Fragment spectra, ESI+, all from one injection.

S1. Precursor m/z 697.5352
695.522 = 999
697.537 = 872 C42H74NaO6+ (precursor)
321.240 = 778 C18H34NaO3+
397.270 = 412 C24H38NaO3+
323.254 = 336 C18H36NaO3+
322.241 = 219
398.282 = 198
525.338 = 109
438.290 = 95
345.187 = 75
Assignment: Ion formula probably C42H74NaO6+. This ion alone may not settle the call. Observed at 14.0 min.

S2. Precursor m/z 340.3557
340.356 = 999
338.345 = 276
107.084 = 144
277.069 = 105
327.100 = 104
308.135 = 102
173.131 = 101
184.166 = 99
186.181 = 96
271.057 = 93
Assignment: No formula scored well. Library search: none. Observed at 14.1 min.

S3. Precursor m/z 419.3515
153.055 = 999 C8H9O3+
419.353 = 170 C27H47O3+ (precursor)
365.248 = 166
154.056 = 139
125.059 = 129 C7H9O2+
321.139 = 108
141.056 = 86
417.203 = 82
128.962 = 60
116.090 = 59
Assignment: Ion formula probably C27H47O3+. Observed at 14.2 min.

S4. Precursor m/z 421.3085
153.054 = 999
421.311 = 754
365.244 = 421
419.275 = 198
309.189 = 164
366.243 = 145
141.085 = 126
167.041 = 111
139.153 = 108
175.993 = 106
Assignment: Losses from the precursor: C4H8 to 365.244. Fragments with one fitting formula: 153.054 C8H9O3+. No formula scored well. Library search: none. Observed at 14.2 min.

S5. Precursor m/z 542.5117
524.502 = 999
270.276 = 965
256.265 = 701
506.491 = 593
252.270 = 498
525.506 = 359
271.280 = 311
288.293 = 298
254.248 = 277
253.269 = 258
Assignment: Ion C33H68NO4+, likely [M+H]+ of C33H67NO4; structure open. Some main peaks are unassigned, so the spectrum may be mixed. Observed at 14.3 min.

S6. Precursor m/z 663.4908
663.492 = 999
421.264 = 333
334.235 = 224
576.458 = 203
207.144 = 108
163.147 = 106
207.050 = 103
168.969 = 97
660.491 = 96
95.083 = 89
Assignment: Ion formula probably C36H68N2NaO7+. Observed at 14.4 min.

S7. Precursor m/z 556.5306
270.279 = 999 C17H36NO+
538.518 = 490 C34H68NO3+ loss of H2O
252.268 = 434 C17H34N+
520.509 = 185 C34H66NO2+ loss of 2 H2O
142.939 = 179
268.265 = 164
251.236 = 162 C17H31O+
284.298 = 156
288.292 = 156
554.483 = 150
Assignment: Ion formula probably C34H70NO4+. Likely class: Sphingolipids. Observed at 14.5 min.

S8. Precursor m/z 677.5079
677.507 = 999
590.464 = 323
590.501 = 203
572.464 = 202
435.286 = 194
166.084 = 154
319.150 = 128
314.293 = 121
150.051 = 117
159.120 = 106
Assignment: Ion formula probably C37H70N2NaO7+. The call may need more than this one scan. Observed at 14.6 min.

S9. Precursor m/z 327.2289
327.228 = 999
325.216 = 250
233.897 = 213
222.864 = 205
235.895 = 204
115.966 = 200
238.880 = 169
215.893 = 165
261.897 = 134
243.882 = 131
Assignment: No formula scored well. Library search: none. Observed at 15.7 min.

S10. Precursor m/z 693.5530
552.531 = 999 C35H70NO3+ loss of C2H8NO4P
326.303 = 448
553.539 = 291
554.541 = 157
433.221 = 141
535.524 = 130
133.973 = 118
166.090 = 118
534.513 = 105
491.667 = 104
Assignment: A weak lead: PE-Cer 35:0;O3, C37H77N2O7P, [M+H]+. Observed at 16.3 min.

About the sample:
Listed for the study as a whole: Homo sapiens, Rattus norvegicus
Mass spectrometer: maXis
Preparation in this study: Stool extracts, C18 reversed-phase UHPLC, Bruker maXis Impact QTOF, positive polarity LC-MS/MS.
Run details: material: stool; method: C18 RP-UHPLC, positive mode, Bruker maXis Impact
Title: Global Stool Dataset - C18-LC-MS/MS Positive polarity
